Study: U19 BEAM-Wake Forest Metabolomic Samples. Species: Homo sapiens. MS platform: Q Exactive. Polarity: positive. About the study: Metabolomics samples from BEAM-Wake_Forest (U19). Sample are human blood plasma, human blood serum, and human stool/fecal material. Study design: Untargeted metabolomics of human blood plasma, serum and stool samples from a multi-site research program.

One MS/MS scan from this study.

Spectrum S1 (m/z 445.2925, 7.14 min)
    67.0546 4 <C5H7+>
    69.0702 6 <C5H9+>
    81.0336 6 <C5H5O+>
    81.0701 6 <C6H9+>
    83.0104 9 <C2H4NaO2+>
    83.0857 4 <C6H11+>
    95.0856 6 <C7H11+>
    109.1013 5 <C8H13+>
    123.0806 5 <C8H11O+>
    149.0963 10 <C10H13O+>
    165.0912 17 <C10H13O2+>
    385.2713 15 <C23H38NaO3+ (loss of C2H4O2)>
    386.2745 5
    445.2924 100 <C25H42NaO5+ (precursor)>
Which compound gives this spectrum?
Best ion formula, uncertain: C25H42NaO5+. Confidence 0.57.
